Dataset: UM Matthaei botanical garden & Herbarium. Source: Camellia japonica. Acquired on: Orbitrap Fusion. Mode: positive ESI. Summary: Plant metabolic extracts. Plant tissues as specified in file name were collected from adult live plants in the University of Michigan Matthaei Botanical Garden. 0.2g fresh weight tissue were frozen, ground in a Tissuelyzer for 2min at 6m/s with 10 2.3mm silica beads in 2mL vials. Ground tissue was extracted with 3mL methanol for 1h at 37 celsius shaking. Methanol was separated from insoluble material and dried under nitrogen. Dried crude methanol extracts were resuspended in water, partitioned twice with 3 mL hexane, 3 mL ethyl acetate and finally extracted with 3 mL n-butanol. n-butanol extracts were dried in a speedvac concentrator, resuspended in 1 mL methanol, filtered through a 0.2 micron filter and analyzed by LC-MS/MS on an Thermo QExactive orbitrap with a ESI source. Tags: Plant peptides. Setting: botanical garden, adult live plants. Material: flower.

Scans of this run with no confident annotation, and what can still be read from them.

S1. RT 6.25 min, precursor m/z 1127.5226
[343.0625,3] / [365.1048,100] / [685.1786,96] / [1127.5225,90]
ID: [M+Na]+ of C53H84O24; a weak lead is Camellidin II, CC1(C)CCC2C(=O)CC3(C)C(=CCC4C5(C)CCC(OC6OC(C(=O)O)C(O)C(OC7OC(CO)C(O)C(O)C7OC7OC(CO)C(O)C(O)C7O)C6OC6OC(CO)C(O)C(O)C6O)C(C)(C)C5CCC43C)C2(O)C1 or something close to it. Estimated probability 0.51.
Candidates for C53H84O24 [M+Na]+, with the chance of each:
  Camellidin II, CC1(C)CCC2C(=O)CC3(C)C(=CCC4C5(C)CCC(OC6OC(C(=O)O)C(O)C(OC7OC(CO)C(O)C(O)C7OC7OC(CO)C(O)C(O)C7O)C6OC6OC(CO)C(O)C(O)C6O)C(C)(C)C5CCC43C)C2(O)C1 (39%)
  Camellioside a, CC1(C)CCC2(O)C(=O)CC3(C)C(=CCC4C5(C)CCC(OC6OC(C(=O)O)C(O)C(OC7OC(CO)C(O)C(O)C7OC7OC(CO)C(O)C(O)C7O)C6OC6OC(CO)C(O)C(O)C6O)C(C)(C)C5CCC43C)C2C1 (16%)
  CC1(C)CCC2C(=O)CC3(C)C(=CCC4C5(C)CCC(OC6OC(C(=O)O)C(OC7OC(CO)C(O)C(O)C7OC7OC(CO)C(O)C(O)C7O)C(O)C6OC6OC(CO)C(O)C(O)C6O)C(C)(C)C5CCC43C)C2(O)C1 (7%)
  CC1(C)CCC2C(=O)CC3(C)C(=CCC4C5(C)CCC(OC6OC(C(=O)O)C(O)C(O)C6OC6OC(CO)C(OC7OC(CO)C(O)C(O)C7OC7OC(CO)C(O)C(O)C7O)C(O)C6O)C(C)(C)C5CCC43C)C2(O)C1 (6%)
  not listed (32%)
Annotated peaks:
  365.1048 = C12H22NaO11+
  685.1786 = C24H38NaO21+
  1127.5225 = precursor

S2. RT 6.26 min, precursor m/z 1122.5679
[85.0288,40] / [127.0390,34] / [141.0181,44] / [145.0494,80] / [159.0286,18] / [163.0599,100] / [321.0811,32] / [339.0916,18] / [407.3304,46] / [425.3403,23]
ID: [M+NH4]+ of C53H84O24; a weak lead is CC1(C)CCC2C(=O)CC3(C)C(=CCC4C5(C)CCC(OC6OC(C(=O)O)C(OC7OC(CO)C(O)C(O)C7OC7OC(CO)C(O)C(O)C7O)C(O)C6OC6OC(CO)C(O)C(O)C6O)C(C)(C)C5CCC43C)C2(O)C1 or something close to it. Likely class: Organooxygen compounds. Estimated probability 0.53.
Candidates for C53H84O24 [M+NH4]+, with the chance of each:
  Camellidin II, CC1(C)CCC2C(=O)CC3(C)C(=CCC4C5(C)CCC(OC6OC(C(=O)O)C(O)C(OC7OC(CO)C(O)C(O)C7OC7OC(CO)C(O)C(O)C7O)C6OC6OC(CO)C(O)C(O)C6O)C(C)(C)C5CCC43C)C2(O)C1 (20%)
  Camellioside a, CC1(C)CCC2(O)C(=O)CC3(C)C(=CCC4C5(C)CCC(OC6OC(C(=O)O)C(O)C(OC7OC(CO)C(O)C(O)C7OC7OC(CO)C(O)C(O)C7O)C6OC6OC(CO)C(O)C(O)C6O)C(C)(C)C5CCC43C)C2C1 (16%)
  CC1(C)CCC2C(=O)CC3(C)C(=CCC4C5(C)CCC(OC6OC(C(=O)O)C(O)C(O)C6OC6OC(CO)C(OC7OC(CO)C(O)C(O)C7OC7OC(CO)C(O)C(O)C7O)C(O)C6O)C(C)(C)C5CCC43C)C2(O)C1 (6%)
  CC1(C)CCC2C(=O)CC3(C)C(=CCC4C5(C)CCC(OC6OC(C(=O)O)C(OC7OC(CO)C(O)C(O)C7OC7OC(CO)C(O)C(O)C7O)C(O)C6OC6OC(CO)C(O)C(O)C6O)C(C)(C)C5CCC43C)C2(O)C1 (3%)
  CC1(C)CC(OC2OCC(O)C(O)C2O)C2(C)CCC3(C)C(=CC(=O)C4C5(C)CCC(OC6OC(C(=O)O)C(O)C(O)C6OC6OC(CO)C(O)C(OC7OC(CO)C(O)C(O)C7O)C6O)C(C)(CO)C5CCC43C)C2C1 (3%)
  not listed (52%)
Annotated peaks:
  85.0288 = C4H5O2+
  127.0390 = C6H7O3+
  141.0181 = C6H5O4+
  145.0494 = C6H9O4+
  159.0286 = C6H7O5+
  163.0599 = C6H11O5+
  321.0811 = C12H17O10+
  339.0916 = C12H19O11+
  407.3304 = C29H43O+
  425.3403 = C29H45O2+

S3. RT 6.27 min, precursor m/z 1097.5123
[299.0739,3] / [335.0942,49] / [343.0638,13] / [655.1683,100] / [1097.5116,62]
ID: [M+Na]+ of C52H82O23; a weak lead is CC1(C)CCC2(O)C(=O)CC3(C)C(=CCC4C5(C)CCC(OC6OC(C(=O)O)C(O)C(OC7OC(CO)C(O)C(O)C7OC7OCC(O)C(O)C7O)C6OC6OC(CO)C(O)C(O)C6O)C(C)(C)C5CCC43C)C2C1 or something close to it. Likely class: Organooxygen compounds. Estimated probability 0.52.
Annotated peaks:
  335.0942 = C11H20NaO10+
  343.0638 = C12H16NaO10+
  655.1683 = C23H36NaO20+
  1097.5116 = precursor

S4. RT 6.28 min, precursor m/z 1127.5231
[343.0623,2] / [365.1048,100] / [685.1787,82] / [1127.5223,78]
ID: [M+Na]+ of C53H84O24; a weak lead is Camellidin II, CC1(C)CCC2C(=O)CC3(C)C(=CCC4C5(C)CCC(OC6OC(C(=O)O)C(O)C(OC7OC(CO)C(O)C(O)C7OC7OC(CO)C(O)C(O)C7O)C6OC6OC(CO)C(O)C(O)C6O)C(C)(C)C5CCC43C)C2(O)C1 or something close to it. Estimated probability 0.51.
Candidates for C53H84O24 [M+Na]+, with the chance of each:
  Camellidin II, CC1(C)CCC2C(=O)CC3(C)C(=CCC4C5(C)CCC(OC6OC(C(=O)O)C(O)C(OC7OC(CO)C(O)C(O)C7OC7OC(CO)C(O)C(O)C7O)C6OC6OC(CO)C(O)C(O)C6O)C(C)(C)C5CCC43C)C2(O)C1 (39%)
  Camellioside a, CC1(C)CCC2(O)C(=O)CC3(C)C(=CCC4C5(C)CCC(OC6OC(C(=O)O)C(O)C(OC7OC(CO)C(O)C(O)C7OC7OC(CO)C(O)C(O)C7O)C6OC6OC(CO)C(O)C(O)C6O)C(C)(C)C5CCC43C)C2C1 (16%)
  CC1(C)CCC2C(=O)CC3(C)C(=CCC4C5(C)CCC(OC6OC(C(=O)O)C(OC7OC(CO)C(O)C(O)C7OC7OC(CO)C(O)C(O)C7O)C(O)C6OC6OC(CO)C(O)C(O)C6O)C(C)(C)C5CCC43C)C2(O)C1 (7%)
  CC1(C)CCC2C(=O)CC3(C)C(=CCC4C5(C)CCC(OC6OC(C(=O)O)C(O)C(O)C6OC6OC(CO)C(OC7OC(CO)C(O)C(O)C7OC7OC(CO)C(O)C(O)C7O)C(O)C6O)C(C)(C)C5CCC43C)C2(O)C1 (6%)
  not listed (32%)
Annotated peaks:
  365.1048 = C12H22NaO11+
  685.1787 = C24H38NaO21+
  1127.5223 = precursor

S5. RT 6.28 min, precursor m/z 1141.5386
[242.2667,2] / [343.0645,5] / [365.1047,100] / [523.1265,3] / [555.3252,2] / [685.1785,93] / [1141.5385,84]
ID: [M+Na]+ of C54H86O24; a weak lead is CC1(C)CCC2(CO)C(=O)CC3(C)C(=CCC4C5(C)CCC(OC6OC(C(=O)O)C(O)C(OC7OC(CO)C(O)C(O)C7OC7OC(CO)C(O)C(O)C7O)C6OC6OC(CO)C(O)C(O)C6O)C(C)(C)C5CCC43C)C2C1 or something close to it. Estimated probability 0.52.
Candidates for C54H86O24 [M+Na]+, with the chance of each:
  CC1(C)CCC2(CO)C(=O)CC3(C)C(=CCC4C5(C)CCC(OC6OC(C(=O)O)C(O)C(OC7OC(CO)C(O)C(O)C7OC7OC(CO)C(O)C(O)C7O)C6OC6OC(CO)C(O)C(O)C6O)C(C)(C)C5CCC43C)C2C1 (14%)
  not listed (86%)
Annotated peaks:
  343.0645 = C12H16NaO10+
  365.1047 = C12H22NaO11+
  685.1785 = C24H38NaO21+
  1141.5385 = precursor

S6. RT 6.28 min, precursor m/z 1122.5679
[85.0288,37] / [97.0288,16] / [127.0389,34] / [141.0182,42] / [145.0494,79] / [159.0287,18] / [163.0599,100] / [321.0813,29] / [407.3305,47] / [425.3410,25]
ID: [M+NH4]+ of C53H84O24; a weak lead is CC1(C)CCC2C(=O)CC3(C)C(=CCC4C5(C)CCC(OC6OC(C(=O)O)C(OC7OC(CO)C(O)C(O)C7OC7OC(CO)C(O)C(O)C7O)C(O)C6OC6OC(CO)C(O)C(O)C6O)C(C)(C)C5CCC43C)C2(O)C1 or something close to it. Estimated probability 0.53.
Candidates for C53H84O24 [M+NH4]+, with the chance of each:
  Camellidin II, CC1(C)CCC2C(=O)CC3(C)C(=CCC4C5(C)CCC(OC6OC(C(=O)O)C(O)C(OC7OC(CO)C(O)C(O)C7OC7OC(CO)C(O)C(O)C7O)C6OC6OC(CO)C(O)C(O)C6O)C(C)(C)C5CCC43C)C2(O)C1 (20%)
  Camellioside a, CC1(C)CCC2(O)C(=O)CC3(C)C(=CCC4C5(C)CCC(OC6OC(C(=O)O)C(O)C(OC7OC(CO)C(O)C(O)C7OC7OC(CO)C(O)C(O)C7O)C6OC6OC(CO)C(O)C(O)C6O)C(C)(C)C5CCC43C)C2C1 (16%)
  CC1(C)CCC2C(=O)CC3(C)C(=CCC4C5(C)CCC(OC6OC(C(=O)O)C(O)C(O)C6OC6OC(CO)C(OC7OC(CO)C(O)C(O)C7OC7OC(CO)C(O)C(O)C7O)C(O)C6O)C(C)(C)C5CCC43C)C2(O)C1 (6%)
  CC1(C)CCC2C(=O)CC3(C)C(=CCC4C5(C)CCC(OC6OC(C(=O)O)C(OC7OC(CO)C(O)C(O)C7OC7OC(CO)C(O)C(O)C7O)C(O)C6OC6OC(CO)C(O)C(O)C6O)C(C)(C)C5CCC43C)C2(O)C1 (3%)
  CC1(C)CC(OC2OCC(O)C(O)C2O)C2(C)CCC3(C)C(=CC(=O)C4C5(C)CCC(OC6OC(C(=O)O)C(O)C(O)C6OC6OC(CO)C(O)C(OC7OC(CO)C(O)C(O)C7O)C6O)C(C)(CO)C5CCC43C)C2C1 (3%)
  not listed (52%)
Annotated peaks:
  85.0288 = C4H5O2+
  97.0288 = C5H5O2+
  127.0389 = C6H7O3+
  141.0182 = C6H5O4+
  145.0494 = C6H9O4+
  159.0287 = C6H7O5+
  163.0599 = C6H11O5+
  321.0813 = C12H17O10+
  407.3305 = C29H43O+
  425.3410 = C29H45O2+

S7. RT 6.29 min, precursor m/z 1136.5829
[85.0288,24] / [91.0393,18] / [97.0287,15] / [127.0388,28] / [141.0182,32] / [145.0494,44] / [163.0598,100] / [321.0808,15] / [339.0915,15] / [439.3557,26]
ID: [M+NH4]+ of C54H86O24; a weak lead is Calendulaglycoside A, CC1(C)CCC2(C(=O)OC3OC(CO)C(O)C(O)C3O)CCC3(C)C(=CCC4C5(C)CCC(OC6OC(C(=O)O)C(O)C(OC7OC(CO)C(O)C(O)C7O)C6OC6OC(CO)C(O)C(O)C6O)C(C)(C)C5CCC43C)C2C1 or something close to it. Estimated probability 0.52.
Candidates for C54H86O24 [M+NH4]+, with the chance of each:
  Calendulaglycoside A, CC1(C)CCC2(C(=O)OC3OC(CO)C(O)C(O)C3O)CCC3(C)C(=CCC4C5(C)CCC(OC6OC(C(=O)O)C(O)C(OC7OC(CO)C(O)C(O)C7O)C6OC6OC(CO)C(O)C(O)C6O)C(C)(C)C5CCC43C)C2C1 (14%)
  CC1(C)CCC2(C(=O)OC3OC(CO)C(O)C(O)C3O)CCC3(C)C(=CCC4C5(C)CCC(OC6OC(C(=O)O)C(OC7OC(CO)C(O)C(O)C7O)C(OC7OC(CO)C(O)C(O)C7O)C6O)C(C)(C)C5CCC43C)C2C1 (13%)
  CC1(C)CCC2(CO)C(=O)CC3(C)C(=CCC4C5(C)CCC(OC6OC(C(=O)O)C(O)C(OC7OC(CO)C(O)C(O)C7OC7OC(CO)C(O)C(O)C7O)C6OC6OC(CO)C(O)C(O)C6O)C(C)(C)C5CCC43C)C2C1 (12%)
  Sandrosaponin IX, CC1(C)CCC2(C(=O)OC3OC(CO)C(O)C(O)C3O)CCC3(C)C(=CCC4C5(C)CCC(OC6OC(C(=O)O)C(O)C(O)C6OC6OC(CO)C(O)C(O)C6OC6OC(CO)C(O)C(O)C6O)C(C)(C)C5CCC43C)C2C1 (11%)
  not listed (50%)
Annotated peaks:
  85.0288 = C4H5O2+
  91.0393 = C3H7O3+
  97.0287 = C5H5O2+
  127.0388 = C6H7O3+
  141.0182 = C6H5O4+
  145.0494 = C6H9O4+
  163.0598 = C6H11O5+
  321.0808 = C12H17O10+
  339.0915 = C12H19O11+
  439.3557 = C30H47O2+

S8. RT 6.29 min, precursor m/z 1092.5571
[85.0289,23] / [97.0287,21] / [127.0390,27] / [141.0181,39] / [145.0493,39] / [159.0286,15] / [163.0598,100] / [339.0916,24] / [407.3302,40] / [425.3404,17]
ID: [M+NH4]+ of C52H82O23; a weak lead is CC1(C)CCC2(O)C(=O)CC3(C)C(=CCC4C5(C)CCC(OC6OC(C(=O)O)C(O)C(OC7OC(CO)C(O)C(O)C7OC7OCC(O)C(O)C7O)C6OC6OC(CO)C(O)C(O)C6O)C(C)(C)C5CCC43C)C2C1 or something close to it. Estimated probability 0.52.
Candidates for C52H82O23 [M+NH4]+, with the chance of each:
  CC1(C)CCC2(O)C(=O)CC3(C)C(=CCC4C5(C)CCC(OC6OC(C(=O)O)C(O)C(OC7OC(CO)C(O)C(O)C7OC7OCC(O)C(O)C7O)C6OC6OC(CO)C(O)C(O)C6O)C(C)(C)C5CCC43C)C2C1 (21%)
  CC1(C)CCC2(O)C(=O)CC3(C)C(=CCC4C5(C)CCC(OC6OC(C(=O)O)C(O)C(OC7OC(CO)C(O)C(O)C7O)C6OC6OCC(O)C(O)C6OC6OC(CO)C(O)C(O)C6O)C(C)(C)C5CCC43C)C2C1 (4%)
  not listed (75%)
Annotated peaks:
  85.0289 = C4H5O2+
  97.0287 = C5H5O2+
  127.0390 = C6H7O3+
  141.0181 = C6H5O4+
  145.0493 = C6H9O4+
  159.0286 = C6H7O5+
  163.0598 = C6H11O5+
  339.0916 = C12H19O11+
  407.3302 = C29H43O+
  425.3404 = C29H45O2+

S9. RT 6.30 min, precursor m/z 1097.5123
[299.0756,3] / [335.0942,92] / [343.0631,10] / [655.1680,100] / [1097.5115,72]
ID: [M+Na]+ of C52H82O23; a weak lead is CC1(C)CCC2(O)C(=O)CC3(C)C(=CCC4C5(C)CCC(OC6OC(C(=O)O)C(O)C(OC7OC(CO)C(O)C(O)C7OC7OCC(O)C(O)C7O)C6OC6OC(CO)C(O)C(O)C6O)C(C)(C)C5CCC43C)C2C1 or something close to it. Likely class: Organooxygen compounds. Estimated probability 0.52.
Annotated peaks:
  335.0942 = C11H20NaO10+
  343.0631 = C12H16NaO10+
  655.1680 = C23H36NaO20+
  1097.5115 = precursor

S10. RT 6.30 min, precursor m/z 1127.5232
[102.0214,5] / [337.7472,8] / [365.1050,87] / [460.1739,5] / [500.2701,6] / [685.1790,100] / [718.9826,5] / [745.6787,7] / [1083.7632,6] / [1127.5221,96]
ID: [M+Na]+ of C53H84O24; a weak lead is Camellioside a, CC1(C)CCC2(O)C(=O)CC3(C)C(=CCC4C5(C)CCC(OC6OC(C(=O)O)C(O)C(OC7OC(CO)C(O)C(O)C7OC7OC(CO)C(O)C(O)C7O)C6OC6OC(CO)C(O)C(O)C6O)C(C)(C)C5CCC43C)C2C1 or something close to it. Estimated probability 0.50.
Candidates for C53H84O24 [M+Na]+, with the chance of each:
  Camellidin II, CC1(C)CCC2C(=O)CC3(C)C(=CCC4C5(C)CCC(OC6OC(C(=O)O)C(O)C(OC7OC(CO)C(O)C(O)C7OC7OC(CO)C(O)C(O)C7O)C6OC6OC(CO)C(O)C(O)C6O)C(C)(C)C5CCC43C)C2(O)C1 (17%)
  Camellioside a, CC1(C)CCC2(O)C(=O)CC3(C)C(=CCC4C5(C)CCC(OC6OC(C(=O)O)C(O)C(OC7OC(CO)C(O)C(O)C7OC7OC(CO)C(O)C(O)C7O)C6OC6OC(CO)C(O)C(O)C6O)C(C)(C)C5CCC43C)C2C1 (14%)
  not listed (69%)
Annotated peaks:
  365.1050 = C12H22NaO11+
  685.1790 = C24H38NaO21+
  1127.5221 = precursor

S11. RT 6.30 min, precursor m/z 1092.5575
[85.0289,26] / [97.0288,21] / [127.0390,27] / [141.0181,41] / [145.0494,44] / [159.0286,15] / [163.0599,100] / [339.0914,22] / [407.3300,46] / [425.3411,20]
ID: [M+NH4]+ of C52H82O23; a weak lead is CC1(C)CCC2(O)C(=O)CC3(C)C(=CCC4C5(C)CCC(OC6OC(C(=O)O)C(O)C(OC7OC(CO)C(O)C(O)C7OC7OCC(O)C(O)C7O)C6OC6OC(CO)C(O)C(O)C6O)C(C)(C)C5CCC43C)C2C1 or something close to it. Estimated probability 0.52.
Candidates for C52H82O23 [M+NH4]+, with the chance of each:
  CC1(C)CCC2(O)C(=O)CC3(C)C(=CCC4C5(C)CCC(OC6OC(C(=O)O)C(O)C(OC7OC(CO)C(O)C(O)C7OC7OCC(O)C(O)C7O)C6OC6OC(CO)C(O)C(O)C6O)C(C)(C)C5CCC43C)C2C1 (21%)
  CC1(C)CCC2(O)C(=O)CC3(C)C(=CCC4C5(C)CCC(OC6OC(C(=O)O)C(O)C(OC7OC(CO)C(O)C(O)C7O)C6OC6OCC(O)C(O)C6OC6OC(CO)C(O)C(O)C6O)C(C)(C)C5CCC43C)C2C1 (4%)
  not listed (75%)
Annotated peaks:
  85.0289 = C4H5O2+
  97.0288 = C5H5O2+
  127.0390 = C6H7O3+
  141.0181 = C6H5O4+
  145.0494 = C6H9O4+
  159.0286 = C6H7O5+
  163.0599 = C6H11O5+
  339.0914 = C12H19O11+
  407.3300 = C29H43O+
  425.3411 = C29H45O2+

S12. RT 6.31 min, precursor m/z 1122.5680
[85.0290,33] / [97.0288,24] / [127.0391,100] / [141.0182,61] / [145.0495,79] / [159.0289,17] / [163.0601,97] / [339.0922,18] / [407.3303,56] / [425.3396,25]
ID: [M+NH4]+ of C53H84O24; a weak lead is CC1(C)CCC2C(=O)CC3(C)C(=CCC4C5(C)CCC(OC6OC(C(=O)O)C(OC7OC(CO)C(O)C(O)C7OC7OC(CO)C(O)C(O)C7O)C(O)C6OC6OC(CO)C(O)C(O)C6O)C(C)(C)C5CCC43C)C2(O)C1 or something close to it. Likely class: Organooxygen compounds. Estimated probability 0.53.
Candidates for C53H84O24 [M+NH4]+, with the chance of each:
  Camellidin II, CC1(C)CCC2C(=O)CC3(C)C(=CCC4C5(C)CCC(OC6OC(C(=O)O)C(O)C(OC7OC(CO)C(O)C(O)C7OC7OC(CO)C(O)C(O)C7O)C6OC6OC(CO)C(O)C(O)C6O)C(C)(C)C5CCC43C)C2(O)C1 (20%)
  Camellioside a, CC1(C)CCC2(O)C(=O)CC3(C)C(=CCC4C5(C)CCC(OC6OC(C(=O)O)C(O)C(OC7OC(CO)C(O)C(O)C7OC7OC(CO)C(O)C(O)C7O)C6OC6OC(CO)C(O)C(O)C6O)C(C)(C)C5CCC43C)C2C1 (16%)
  CC1(C)CCC2C(=O)CC3(C)C(=CCC4C5(C)CCC(OC6OC(C(=O)O)C(O)C(O)C6OC6OC(CO)C(OC7OC(CO)C(O)C(O)C7OC7OC(CO)C(O)C(O)C7O)C(O)C6O)C(C)(C)C5CCC43C)C2(O)C1 (6%)
  CC1(C)CCC2C(=O)CC3(C)C(=CCC4C5(C)CCC(OC6OC(C(=O)O)C(OC7OC(CO)C(O)C(O)C7OC7OC(CO)C(O)C(O)C7O)C(O)C6OC6OC(CO)C(O)C(O)C6O)C(C)(C)C5CCC43C)C2(O)C1 (3%)
  CC1(C)CC(OC2OCC(O)C(O)C2O)C2(C)CCC3(C)C(=CC(=O)C4C5(C)CCC(OC6OC(C(=O)O)C(O)C(O)C6OC6OC(CO)C(O)C(OC7OC(CO)C(O)C(O)C7O)C6O)C(C)(CO)C5CCC43C)C2C1 (3%)
  not listed (52%)
Annotated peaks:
  85.0290 = C4H5O2+
  97.0288 = C5H5O2+
  127.0391 = C6H7O3+
  141.0182 = C6H5O4+
  145.0495 = C6H9O4+
  159.0289 = C6H7O5+
  163.0601 = C6H11O5+
  339.0922 = C12H19O11+
  407.3303 = C29H43O+

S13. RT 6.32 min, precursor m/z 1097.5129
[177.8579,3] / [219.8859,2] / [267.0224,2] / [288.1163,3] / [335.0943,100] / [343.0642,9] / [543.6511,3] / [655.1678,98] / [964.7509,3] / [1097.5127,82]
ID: [M+Na]+ of C52H82O23; a weak lead is CC1(C)CCC2(O)C(=O)CC3(C)C(=CCC4C5(C)CCC(OC6OC(C(=O)O)C(O)C(OC7OC(CO)C(O)C(O)C7OC7OCC(O)C(O)C7O)C6OC6OC(CO)C(O)C(O)C6O)C(C)(C)C5CCC43C)C2C1 or something close to it. Estimated probability 0.52.
Annotated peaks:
  335.0943 = C11H20NaO10+
  343.0642 = C12H16NaO10+
  655.1678 = C23H36NaO20+
  1097.5127 = precursor

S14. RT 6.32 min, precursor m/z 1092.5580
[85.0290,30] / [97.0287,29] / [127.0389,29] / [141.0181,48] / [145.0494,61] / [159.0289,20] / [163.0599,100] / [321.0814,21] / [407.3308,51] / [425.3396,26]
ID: [M+NH4]+ of C52H82O23; a weak lead is CC1(C)CCC2(O)C(=O)CC3(C)C(=CCC4C5(C)CCC(OC6OC(C(=O)O)C(O)C(OC7OC(CO)C(O)C(O)C7OC7OCC(O)C(O)C7O)C6OC6OC(CO)C(O)C(O)C6O)C(C)(C)C5CCC43C)C2C1 or something close to it. Estimated probability 0.52.
Candidates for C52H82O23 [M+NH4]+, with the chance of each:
  CC1(C)CCC2(O)C(=O)CC3(C)C(=CCC4C5(C)CCC(OC6OC(C(=O)O)C(O)C(OC7OC(CO)C(O)C(O)C7OC7OCC(O)C(O)C7O)C6OC6OC(CO)C(O)C(O)C6O)C(C)(C)C5CCC43C)C2C1 (21%)
  CC1(C)CCC2(O)C(=O)CC3(C)C(=CCC4C5(C)CCC(OC6OC(C(=O)O)C(O)C(OC7OC(CO)C(O)C(O)C7O)C6OC6OCC(O)C(O)C6OC6OC(CO)C(O)C(O)C6O)C(C)(C)C5CCC43C)C2C1 (4%)
  not listed (75%)
Annotated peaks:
  85.0290 = C4H5O2+
  97.0287 = C5H5O2+
  127.0389 = C6H7O3+
  141.0181 = C6H5O4+
  145.0494 = C6H9O4+
  159.0289 = C6H7O5+
  163.0599 = C6H11O5+
  321.0814 = C12H17O10+
  407.3308 = C29H43O+

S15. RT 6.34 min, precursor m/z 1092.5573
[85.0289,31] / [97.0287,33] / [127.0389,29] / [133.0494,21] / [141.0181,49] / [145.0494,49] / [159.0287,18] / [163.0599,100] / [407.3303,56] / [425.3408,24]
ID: [M+NH4]+ of C52H82O23; a weak lead is CC1(C)CCC2(O)C(=O)CC3(C)C(=CCC4C5(C)CCC(OC6OC(C(=O)O)C(O)C(OC7OC(CO)C(O)C(O)C7OC7OCC(O)C(O)C7O)C6OC6OC(CO)C(O)C(O)C6O)C(C)(C)C5CCC43C)C2C1 or something close to it. Estimated probability 0.52.
Candidates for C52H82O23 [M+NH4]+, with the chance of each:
  CC1(C)CCC2(O)C(=O)CC3(C)C(=CCC4C5(C)CCC(OC6OC(C(=O)O)C(O)C(OC7OC(CO)C(O)C(O)C7OC7OCC(O)C(O)C7O)C6OC6OC(CO)C(O)C(O)C6O)C(C)(C)C5CCC43C)C2C1 (21%)
  CC1(C)CCC2(O)C(=O)CC3(C)C(=CCC4C5(C)CCC(OC6OC(C(=O)O)C(O)C(OC7OC(CO)C(O)C(O)C7O)C6OC6OCC(O)C(O)C6OC6OC(CO)C(O)C(O)C6O)C(C)(C)C5CCC43C)C2C1 (4%)
  not listed (75%)
Annotated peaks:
  85.0289 = C4H5O2+
  97.0287 = C5H5O2+
  127.0389 = C6H7O3+
  133.0494 = C5H9O4+
  141.0181 = C6H5O4+
  145.0494 = C6H9O4+
  159.0287 = C6H7O5+
  163.0599 = C6H11O5+
  407.3303 = C29H43O+
  425.3408 = C29H45O2+

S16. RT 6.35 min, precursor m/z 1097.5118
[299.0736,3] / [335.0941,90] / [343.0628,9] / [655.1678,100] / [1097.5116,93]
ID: [M+Na]+ of C52H82O23; a weak lead is CC1(C)CCC2(O)C(=O)CC3(C)C(=CCC4C5(C)CCC(OC6OC(C(=O)O)C(O)C(OC7OC(CO)C(O)C(O)C7OC7OCC(O)C(O)C7O)C6OC6OC(CO)C(O)C(O)C6O)C(C)(C)C5CCC43C)C2C1 or something close to it. Estimated probability 0.52.
Annotated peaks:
  335.0941 = C11H20NaO10+
  343.0628 = C12H16NaO10+
  655.1678 = C23H36NaO20+
  1097.5116 = precursor

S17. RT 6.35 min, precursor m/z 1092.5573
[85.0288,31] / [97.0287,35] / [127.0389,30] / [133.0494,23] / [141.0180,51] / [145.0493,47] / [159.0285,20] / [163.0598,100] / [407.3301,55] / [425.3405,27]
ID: [M+NH4]+ of C52H82O23; a weak lead is CC1(C)CCC2(O)C(=O)CC3(C)C(=CCC4C5(C)CCC(OC6OC(C(=O)O)C(O)C(OC7OC(CO)C(O)C(O)C7OC7OCC(O)C(O)C7O)C6OC6OC(CO)C(O)C(O)C6O)C(C)(C)C5CCC43C)C2C1 or something close to it. Estimated probability 0.52.
Candidates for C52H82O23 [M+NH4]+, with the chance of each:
  CC1(C)CCC2(O)C(=O)CC3(C)C(=CCC4C5(C)CCC(OC6OC(C(=O)O)C(O)C(OC7OC(CO)C(O)C(O)C7OC7OCC(O)C(O)C7O)C6OC6OC(CO)C(O)C(O)C6O)C(C)(C)C5CCC43C)C2C1 (21%)
  CC1(C)CCC2(O)C(=O)CC3(C)C(=CCC4C5(C)CCC(OC6OC(C(=O)O)C(O)C(OC7OC(CO)C(O)C(O)C7O)C6OC6OCC(O)C(O)C6OC6OC(CO)C(O)C(O)C6O)C(C)(C)C5CCC43C)C2C1 (4%)
  not listed (75%)
Annotated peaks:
  85.0288 = C4H5O2+
  97.0287 = C5H5O2+
  127.0389 = C6H7O3+
  133.0494 = C5H9O4+
  141.0180 = C6H5O4+
  145.0493 = C6H9O4+
  159.0285 = C6H7O5+
  163.0598 = C6H11O5+
  407.3301 = C29H43O+
  425.3405 = C29H45O2+

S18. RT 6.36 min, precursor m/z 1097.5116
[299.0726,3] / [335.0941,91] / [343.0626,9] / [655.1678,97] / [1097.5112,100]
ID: [M+Na]+ of C52H82O23; a weak lead is CC1(C)CCC2(O)C(=O)CC3(C)C(=CCC4C5(C)CCC(OC6OC(C(=O)O)C(O)C(OC7OC(CO)C(O)C(O)C7OC7OCC(O)C(O)C7O)C6OC6OC(CO)C(O)C(O)C6O)C(C)(C)C5CCC43C)C2C1 or something close to it. Estimated probability 0.52.
Annotated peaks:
  335.0941 = C11H20NaO10+
  343.0626 = C12H16NaO10+
  655.1678 = C23H36NaO20+
  1097.5112 = precursor

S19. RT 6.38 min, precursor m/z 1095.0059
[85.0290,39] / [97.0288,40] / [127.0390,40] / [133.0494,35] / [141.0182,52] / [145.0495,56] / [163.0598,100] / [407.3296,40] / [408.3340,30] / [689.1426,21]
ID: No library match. No confident formula. By mass alone: 145.0495 C6H9O4+, 141.0182 C6H5O4+, 127.0390 C6H7O3+, 97.0288 C5H5O2+, 85.0290 C4H5O2+.

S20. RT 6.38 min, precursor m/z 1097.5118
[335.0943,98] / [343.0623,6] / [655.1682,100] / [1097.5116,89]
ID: [M+Na]+ of C52H82O23; a weak lead is CC1(C)CCC2(O)C(=O)CC3(C)C(=CCC4C5(C)CCC(OC6OC(C(=O)O)C(O)C(OC7OC(CO)C(O)C(O)C7OC7OCC(O)C(O)C7O)C6OC6OC(CO)C(O)C(O)C6O)C(C)(C)C5CCC43C)C2C1 or something close to it. Estimated probability 0.52.
Annotated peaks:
  335.0943 = C11H20NaO10+
  655.1682 = C23H36NaO20+
  1097.5116 = precursor

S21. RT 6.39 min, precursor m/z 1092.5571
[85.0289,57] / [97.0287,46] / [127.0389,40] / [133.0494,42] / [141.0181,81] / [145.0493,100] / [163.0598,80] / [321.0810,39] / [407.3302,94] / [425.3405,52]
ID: [M+NH4]+ of C52H82O23; a weak lead is CC1(C)CCC2(O)C(=O)CC3(C)C(=CCC4C5(C)CCC(OC6OC(C(=O)O)C(O)C(OC7OC(CO)C(O)C(O)C7OC7OCC(O)C(O)C7O)C6OC6OC(CO)C(O)C(O)C6O)C(C)(C)C5CCC43C)C2C1 or something close to it. Estimated probability 0.52.
Candidates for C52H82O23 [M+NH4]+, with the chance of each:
  CC1(C)CCC2(O)C(=O)CC3(C)C(=CCC4C5(C)CCC(OC6OC(C(=O)O)C(O)C(OC7OC(CO)C(O)C(O)C7OC7OCC(O)C(O)C7O)C6OC6OC(CO)C(O)C(O)C6O)C(C)(C)C5CCC43C)C2C1 (21%)
  CC1(C)CCC2(O)C(=O)CC3(C)C(=CCC4C5(C)CCC(OC6OC(C(=O)O)C(O)C(OC7OC(CO)C(O)C(O)C7O)C6OC6OCC(O)C(O)C6OC6OC(CO)C(O)C(O)C6O)C(C)(C)C5CCC43C)C2C1 (4%)
  not listed (75%)
Annotated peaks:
  85.0289 = C4H5O2+
  97.0287 = C5H5O2+
  127.0389 = C6H7O3+
  133.0494 = C5H9O4+
  141.0181 = C6H5O4+
  145.0493 = C6H9O4+
  163.0598 = C6H11O5+
  321.0810 = C12H17O10+
  407.3302 = C29H43O+
  425.3405 = C29H45O2+

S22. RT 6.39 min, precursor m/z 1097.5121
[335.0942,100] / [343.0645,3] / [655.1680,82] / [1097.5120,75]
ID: [M+Na]+ of C52H82O23; a weak lead is CC1(C)CCC2(O)C(=O)CC3(C)C(=CCC4C5(C)CCC(OC6OC(C(=O)O)C(O)C(OC7OC(CO)C(O)C(O)C7OC7OCC(O)C(O)C7O)C6OC6OC(CO)C(O)C(O)C6O)C(C)(C)C5CCC43C)C2C1 or something close to it. Estimated probability 0.52.
Annotated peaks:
  335.0942 = C11H20NaO10+
  655.1680 = C23H36NaO20+
  1097.5120 = precursor

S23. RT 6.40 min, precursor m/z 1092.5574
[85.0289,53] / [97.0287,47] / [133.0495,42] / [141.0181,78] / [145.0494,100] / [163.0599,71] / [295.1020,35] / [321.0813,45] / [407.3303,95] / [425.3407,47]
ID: [M+NH4]+ of C52H82O23; a weak lead is CC1(C)CCC2(O)C(=O)CC3(C)C(=CCC4C5(C)CCC(OC6OC(C(=O)O)C(O)C(OC7OC(CO)C(O)C(O)C7OC7OCC(O)C(O)C7O)C6OC6OC(CO)C(O)C(O)C6O)C(C)(C)C5CCC43C)C2C1 or something close to it. Estimated probability 0.52.
Candidates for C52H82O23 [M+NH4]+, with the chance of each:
  CC1(C)CCC2(O)C(=O)CC3(C)C(=CCC4C5(C)CCC(OC6OC(C(=O)O)C(O)C(OC7OC(CO)C(O)C(O)C7OC7OCC(O)C(O)C7O)C6OC6OC(CO)C(O)C(O)C6O)C(C)(C)C5CCC43C)C2C1 (21%)
  CC1(C)CCC2(O)C(=O)CC3(C)C(=CCC4C5(C)CCC(OC6OC(C(=O)O)C(O)C(OC7OC(CO)C(O)C(O)C7O)C6OC6OCC(O)C(O)C6OC6OC(CO)C(O)C(O)C6O)C(C)(C)C5CCC43C)C2C1 (4%)
  not listed (75%)
Annotated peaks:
  85.0289 = C4H5O2+
  97.0287 = C5H5O2+
  133.0495 = C5H9O4+
  141.0181 = C6H5O4+
  145.0494 = C6H9O4+
  163.0599 = C6H11O5+
  295.1020 = C11H19O9+
  321.0813 = C12H17O10+
  407.3303 = C29H43O+
  425.3407 = C29H45O2+

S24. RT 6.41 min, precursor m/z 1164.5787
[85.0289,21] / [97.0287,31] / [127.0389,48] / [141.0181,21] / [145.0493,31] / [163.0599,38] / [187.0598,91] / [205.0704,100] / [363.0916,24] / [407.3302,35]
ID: [M+NH4]+ of C55H86O25; a weak lead is Camellioside B, CC(=O)OC1C(CO)OC(OC2C(OC3CCC4(C)C(CCC5(C)C4CC=C4C6CC(C)(C)CCC6(O)C(=O)CC45C)C3(C)C)OC(C(=O)O)C(O)C2OC2OC(CO)C(O)C(O)C2OC2OC(CO)C(O)C(O)C2O)C(O)C1O or something close to it. Estimated probability 0.53.
Candidates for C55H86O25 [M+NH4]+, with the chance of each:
  Camellioside B, CC(=O)OC1C(CO)OC(OC2C(OC3CCC4(C)C(CCC5(C)C4CC=C4C6CC(C)(C)CCC6(O)C(=O)CC45C)C3(C)C)OC(C(=O)O)C(O)C2OC2OC(CO)C(O)C(O)C2OC2OC(CO)C(O)C(O)C2O)C(O)C1O (15%)
  CC(=O)OCC1OC(OC2C(OC3CCC4(C)C(CCC5(C)C4CC=C4C6CC(C)(C)CCC6(O)C(=O)CC45C)C3(C)C)OC(C(=O)O)C(O)C2OC2OC(CO)C(O)C(O)C2OC2OC(CO)C(O)C(O)C2O)C(O)C(O)C1O (in silico) (5%)
  not listed (80%)
Annotated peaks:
  85.0289 = C4H5O2+
  97.0287 = C5H5O2+
  127.0389 = C6H7O3+
  141.0181 = C6H5O4+
  145.0493 = C6H9O4+
  163.0599 = C6H11O5+
  187.0598 = C8H11O5+
  205.0704 = C8H13O6+
  363.0916 = C14H19O11+
  407.3302 = C29H43O+

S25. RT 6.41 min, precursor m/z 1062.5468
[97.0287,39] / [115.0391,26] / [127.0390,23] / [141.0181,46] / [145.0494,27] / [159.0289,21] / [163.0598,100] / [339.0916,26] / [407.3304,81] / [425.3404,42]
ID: [M+NH4]+ of C51H80O22; a weak lead is CC1(C)CCC2(O)C(=O)CC3(C)C(=CCC4C5(C)CCC(OC6OC(C(=O)O)C(OC7OC(CO)C(O)C7O)C(OC7OCC(O)C(O)C7O)C6OC6OC(CO)C(O)C(O)C6O)C(C)(C)C5CCC43C)C2C1 or something close to it. Estimated probability 0.52.
Annotated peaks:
  97.0287 = C5H5O2+
  115.0391 = C5H7O3+
  127.0390 = C6H7O3+
  141.0181 = C6H5O4+
  145.0494 = C6H9O4+
  159.0289 = C6H7O5+
  163.0598 = C6H11O5+
  339.0916 = C12H19O11+
  407.3304 = C29H43O+
  425.3404 = C29H45O2+

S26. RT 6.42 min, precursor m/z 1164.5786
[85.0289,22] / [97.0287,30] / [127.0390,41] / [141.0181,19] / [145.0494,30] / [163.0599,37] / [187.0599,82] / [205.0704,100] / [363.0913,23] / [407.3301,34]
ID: [M+NH4]+ of C55H86O25; a weak lead is Camellioside B, CC(=O)OC1C(CO)OC(OC2C(OC3CCC4(C)C(CCC5(C)C4CC=C4C6CC(C)(C)CCC6(O)C(=O)CC45C)C3(C)C)OC(C(=O)O)C(O)C2OC2OC(CO)C(O)C(O)C2OC2OC(CO)C(O)C(O)C2O)C(O)C1O or something close to it. Estimated probability 0.53.
Candidates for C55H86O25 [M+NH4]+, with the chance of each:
  Camellioside B, CC(=O)OC1C(CO)OC(OC2C(OC3CCC4(C)C(CCC5(C)C4CC=C4C6CC(C)(C)CCC6(O)C(=O)CC45C)C3(C)C)OC(C(=O)O)C(O)C2OC2OC(CO)C(O)C(O)C2OC2OC(CO)C(O)C(O)C2O)C(O)C1O (15%)
  CC(=O)OCC1OC(OC2C(OC3CCC4(C)C(CCC5(C)C4CC=C4C6CC(C)(C)CCC6(O)C(=O)CC45C)C3(C)C)OC(C(=O)O)C(O)C2OC2OC(CO)C(O)C(O)C2OC2OC(CO)C(O)C(O)C2O)C(O)C(O)C1O (in silico) (5%)
  not listed (80%)
Annotated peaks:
  85.0289 = C4H5O2+
  97.0287 = C5H5O2+
  127.0390 = C6H7O3+
  141.0181 = C6H5O4+
  145.0494 = C6H9O4+
  163.0599 = C6H11O5+
  187.0599 = C8H11O5+
  205.0704 = C8H13O6+
  363.0913 = C14H19O11+
  407.3301 = C29H43O+

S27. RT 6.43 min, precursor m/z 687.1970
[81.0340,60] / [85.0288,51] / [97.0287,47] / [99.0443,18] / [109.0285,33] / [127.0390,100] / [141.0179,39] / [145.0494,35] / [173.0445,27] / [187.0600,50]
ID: Tentative composition C26H39O21+. Estimated probability 0.76.
Annotated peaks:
  81.0340 = C5H5O+
  85.0288 = C4H5O2+
  97.0287 = C5H5O2+
  99.0443 = C5H7O2+
  109.0285 = C6H5O2+
  127.0390 = C6H7O3+
  141.0179 = C6H5O4+
  145.0494 = C6H9O4+
  173.0445 = C7H9O5+
  187.0600 = C8H11O5+

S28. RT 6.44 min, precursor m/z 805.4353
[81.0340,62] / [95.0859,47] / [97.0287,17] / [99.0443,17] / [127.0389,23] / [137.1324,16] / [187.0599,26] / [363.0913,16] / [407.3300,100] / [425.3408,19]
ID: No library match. No confident formula. By mass alone: 137.1324 C10H17+, 127.0389 C6H7O3+, 99.0443 C5H7O2+, 97.0287 C5H5O2+, 95.0859 C7H11+, 81.0340 C5H5O+.

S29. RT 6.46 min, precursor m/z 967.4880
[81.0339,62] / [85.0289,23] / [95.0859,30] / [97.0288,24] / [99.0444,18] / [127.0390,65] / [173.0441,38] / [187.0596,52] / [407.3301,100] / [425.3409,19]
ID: Tentative composition C47H76NaO19+. Another ion of the same compound would help confirm this. Estimated probability 0.73.
Annotated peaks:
  81.0339 = C5H5O+
  85.0289 = C4H5O2+
  95.0859 = C7H11+
  97.0288 = C5H5O2+
  99.0444 = C5H7O2+
  127.0390 = C6H7O3+
  173.0441 = C7H9O5+
  187.0596 = C8H11O5+
  425.3409 = C29H45O2+

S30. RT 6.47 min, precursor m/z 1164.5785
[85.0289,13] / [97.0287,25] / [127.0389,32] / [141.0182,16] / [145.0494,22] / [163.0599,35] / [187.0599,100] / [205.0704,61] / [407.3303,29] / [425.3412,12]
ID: [M+NH4]+ of C55H86O25; a weak lead is Camellioside B, CC(=O)OC1C(CO)OC(OC2C(OC3CCC4(C)C(CCC5(C)C4CC=C4C6CC(C)(C)CCC6(O)C(=O)CC45C)C3(C)C)OC(C(=O)O)C(O)C2OC2OC(CO)C(O)C(O)C2OC2OC(CO)C(O)C(O)C2O)C(O)C1O or something close to it. Estimated probability 0.53.
Candidates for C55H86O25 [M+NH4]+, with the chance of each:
  Camellioside B, CC(=O)OC1C(CO)OC(OC2C(OC3CCC4(C)C(CCC5(C)C4CC=C4C6CC(C)(C)CCC6(O)C(=O)CC45C)C3(C)C)OC(C(=O)O)C(O)C2OC2OC(CO)C(O)C(O)C2OC2OC(CO)C(O)C(O)C2O)C(O)C1O (15%)
  CC(=O)OCC1OC(OC2C(OC3CCC4(C)C(CCC5(C)C4CC=C4C6CC(C)(C)CCC6(O)C(=O)CC45C)C3(C)C)OC(C(=O)O)C(O)C2OC2OC(CO)C(O)C(O)C2OC2OC(CO)C(O)C(O)C2O)C(O)C(O)C1O (in silico) (5%)
  not listed (80%)
Annotated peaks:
  85.0289 = C4H5O2+
  97.0287 = C5H5O2+
  127.0389 = C6H7O3+
  141.0182 = C6H5O4+
  145.0494 = C6H9O4+
  163.0599 = C6H11O5+
  187.0599 = C8H11O5+
  205.0704 = C8H13O6+
  407.3303 = C29H43O+
  425.3412 = C29H45O2+

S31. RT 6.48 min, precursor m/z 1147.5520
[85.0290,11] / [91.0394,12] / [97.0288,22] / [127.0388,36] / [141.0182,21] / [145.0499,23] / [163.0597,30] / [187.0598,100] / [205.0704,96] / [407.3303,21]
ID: [M+H]+ of C55H86O25; a weak lead is Camellioside B, CC(=O)OC1C(CO)OC(OC2C(OC3CCC4(C)C(CCC5(C)C4CC=C4C6CC(C)(C)CCC6(O)C(=O)CC45C)C3(C)C)OC(C(=O)O)C(O)C2OC2OC(CO)C(O)C(O)C2OC2OC(CO)C(O)C(O)C2O)C(O)C1O or something close to it. Likely class: Prenol lipids. Estimated probability 0.52.
Candidates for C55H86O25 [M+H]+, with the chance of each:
  Camellioside B, CC(=O)OC1C(CO)OC(OC2C(OC3CCC4(C)C(CCC5(C)C4CC=C4C6CC(C)(C)CCC6(O)C(=O)CC45C)C3(C)C)OC(C(=O)O)C(O)C2OC2OC(CO)C(O)C(O)C2OC2OC(CO)C(O)C(O)C2O)C(O)C1O (10%)
  not listed (90%)
Annotated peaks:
  85.0290 = C4H5O2+
  91.0394 = C3H7O3+
  97.0288 = C5H5O2+
  127.0388 = C6H7O3+
  141.0182 = C6H5O4+
  145.0499 = C6H9O4+
  163.0597 = C6H11O5+
  187.0598 = C8H11O5+
  205.0704 = C8H13O6+
  407.3303 = C29H43O+

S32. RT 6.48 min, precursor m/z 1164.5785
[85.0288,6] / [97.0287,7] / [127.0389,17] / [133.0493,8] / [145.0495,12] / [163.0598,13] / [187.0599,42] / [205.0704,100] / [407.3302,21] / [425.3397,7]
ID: [M+NH4]+ of C55H86O25; a weak lead is Camellioside B, CC(=O)OC1C(CO)OC(OC2C(OC3CCC4(C)C(CCC5(C)C4CC=C4C6CC(C)(C)CCC6(O)C(=O)CC45C)C3(C)C)OC(C(=O)O)C(O)C2OC2OC(CO)C(O)C(O)C2OC2OC(CO)C(O)C(O)C2O)C(O)C1O or something close to it. Estimated probability 0.53.
Candidates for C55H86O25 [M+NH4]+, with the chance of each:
  Camellioside B, CC(=O)OC1C(CO)OC(OC2C(OC3CCC4(C)C(CCC5(C)C4CC=C4C6CC(C)(C)CCC6(O)C(=O)CC45C)C3(C)C)OC(C(=O)O)C(O)C2OC2OC(CO)C(O)C(O)C2OC2OC(CO)C(O)C(O)C2O)C(O)C1O (15%)
  CC(=O)OCC1OC(OC2C(OC3CCC4(C)C(CCC5(C)C4CC=C4C6CC(C)(C)CCC6(O)C(=O)CC45C)C3(C)C)OC(C(=O)O)C(O)C2OC2OC(CO)C(O)C(O)C2OC2OC(CO)C(O)C(O)C2O)C(O)C(O)C1O (in silico) (5%)
  not listed (80%)
Annotated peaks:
  85.0288 = C4H5O2+
  97.0287 = C5H5O2+
  127.0389 = C6H7O3+
  133.0493 = C5H9O4+
  145.0495 = C6H9O4+
  163.0598 = C6H11O5+
  187.0599 = C8H11O5+
  205.0704 = C8H13O6+
  407.3302 = C29H43O+

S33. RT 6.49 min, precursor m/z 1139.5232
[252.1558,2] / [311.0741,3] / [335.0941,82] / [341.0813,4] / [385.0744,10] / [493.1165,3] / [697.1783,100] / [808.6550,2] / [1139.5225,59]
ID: [M+Na]+ of C54H84O24; a weak lead is CC(=O)OC1C(CO)OC(OC2C(OC3CCC4(C)C(CCC5(C)C4CC=C4C6CC(C)(C)CCC6(O)C(=O)CC45C)C3(C)C)OC(C(=O)O)C(O)C2OC2OC(CO)C(O)C(O)C2OC2OCC(O)C(O)C2O)C(O)C1O or something close to it. Estimated probability 0.50.
Candidates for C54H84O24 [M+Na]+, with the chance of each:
  CC(=O)OC1C(CO)OC(OC2C(OC3CCC4(C)C(CCC5(C)C4CC=C4C6CC(C)(C)CCC6(O)C(=O)CC45C)C3(C)C)OC(C(=O)O)C(O)C2OC2OC(CO)C(O)C(O)C2OC2OCC(O)C(O)C2O)C(O)C1O (10%)
  not listed (90%)
Annotated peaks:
  335.0941 = C11H20NaO10+
  341.0813 = C22H13O4+
  385.0744 = C14H18NaO11+
  697.1783 = C25H38NaO21+
  1139.5225 = precursor

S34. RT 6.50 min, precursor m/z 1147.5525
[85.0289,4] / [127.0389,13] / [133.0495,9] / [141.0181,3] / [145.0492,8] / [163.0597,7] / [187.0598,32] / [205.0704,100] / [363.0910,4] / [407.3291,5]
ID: [M+H]+ of C55H86O25; a weak lead is Camellioside B, CC(=O)OC1C(CO)OC(OC2C(OC3CCC4(C)C(CCC5(C)C4CC=C4C6CC(C)(C)CCC6(O)C(=O)CC45C)C3(C)C)OC(C(=O)O)C(O)C2OC2OC(CO)C(O)C(O)C2OC2OC(CO)C(O)C(O)C2O)C(O)C1O or something close to it. Likely class: Prenol lipids. Estimated probability 0.52.
Candidates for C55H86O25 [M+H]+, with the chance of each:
  Camellioside B, CC(=O)OC1C(CO)OC(OC2C(OC3CCC4(C)C(CCC5(C)C4CC=C4C6CC(C)(C)CCC6(O)C(=O)CC45C)C3(C)C)OC(C(=O)O)C(O)C2OC2OC(CO)C(O)C(O)C2OC2OC(CO)C(O)C(O)C2O)C(O)C1O (10%)
  not listed (90%)
Annotated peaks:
  85.0289 = C4H5O2+
  127.0389 = C6H7O3+
  133.0495 = C5H9O4+
  145.0492 = C6H9O4+
  163.0597 = C6H11O5+
  187.0598 = C8H11O5+
  205.0704 = C8H13O6+
